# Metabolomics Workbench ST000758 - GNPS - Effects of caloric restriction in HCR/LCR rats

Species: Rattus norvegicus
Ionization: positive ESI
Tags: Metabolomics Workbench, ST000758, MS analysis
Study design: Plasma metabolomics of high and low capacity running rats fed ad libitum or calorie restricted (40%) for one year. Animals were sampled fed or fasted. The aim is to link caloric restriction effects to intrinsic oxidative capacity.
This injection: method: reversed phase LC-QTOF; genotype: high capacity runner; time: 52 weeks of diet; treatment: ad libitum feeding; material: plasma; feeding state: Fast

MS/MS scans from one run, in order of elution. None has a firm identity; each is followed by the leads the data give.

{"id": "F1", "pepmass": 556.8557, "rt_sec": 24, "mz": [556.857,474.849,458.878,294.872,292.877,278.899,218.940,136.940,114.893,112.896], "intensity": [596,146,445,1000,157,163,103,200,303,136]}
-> Reads as inorganic or metal-containing ion. (p = 0.80)

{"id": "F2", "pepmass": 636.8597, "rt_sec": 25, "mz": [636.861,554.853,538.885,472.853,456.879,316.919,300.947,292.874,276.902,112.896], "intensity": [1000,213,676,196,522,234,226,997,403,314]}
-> Reads as inorganic or metal-containing ion. (p = 0.80)

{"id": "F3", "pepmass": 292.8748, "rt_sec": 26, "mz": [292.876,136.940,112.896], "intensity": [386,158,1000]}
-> Reads as salt cluster ion (C2H6O6ClPNaK2+). (p = 0.97)

{"id": "F4", "pepmass": 301.2160, "rt_sec": 31, "mz": [301.217,283.207,218.944,185.096,157.101,143.085,136.940,131.084,129.070,117.071], "intensity": [1000,107,71,72,89,83,145,90,113,83], "ann": ["precursor","C20H27O+ (loss of H2O)","","C13H13O+","C12H13+","C11H11+","","","C10H9+","C9H9+"]}
-> Ion formula C20H29O2+; adduct and structure open. (p = 1.00).
Candidates for C20H30O3 [M+H-H2O]+, with the chance of each: CCCCCC=CC=C1C=CC(O)C1CC=CCCCC(=O)O 0.06; CCCCCC(O)C=CC=CCC=CC=CC1CCCC(=O)O1 0.05; none of these 0.89

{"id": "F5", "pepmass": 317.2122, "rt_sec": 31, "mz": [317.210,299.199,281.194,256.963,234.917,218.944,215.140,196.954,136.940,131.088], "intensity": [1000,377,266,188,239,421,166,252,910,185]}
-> Best ion formula, uncertain: C20H29O3+.

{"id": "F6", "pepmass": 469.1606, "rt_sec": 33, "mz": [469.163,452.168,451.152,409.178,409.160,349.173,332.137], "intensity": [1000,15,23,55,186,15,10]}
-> Mass differences fit H2O to 451.152. Candidate ion formulas, none certain: C21H29N2O8S+ (score 0.08, explains 90%). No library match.

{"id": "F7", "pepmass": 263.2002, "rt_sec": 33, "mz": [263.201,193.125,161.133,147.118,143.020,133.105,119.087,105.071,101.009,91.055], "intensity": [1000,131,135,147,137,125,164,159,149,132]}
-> Ion formula C17H27O2+; adduct and structure open.

{"id": "F8", "pepmass": 574.2896, "rt_sec": 34, "mz": [574.292,557.401,515.261,515.219,514.176,454.155,184.072,177.109,133.080,104.108], "intensity": [1000,54,13,298,224,16,39,29,13,38], "ann": ["precursor","","","C23H41KO8P+ (loss of C3H9N)","","","","","","C5H14NO+"]}
-> Likely formula C26H50NO8P ([M+K]+, ion C26H50KNO8P+). Another ion of the same compound would help confirm this. (p = 0.73)
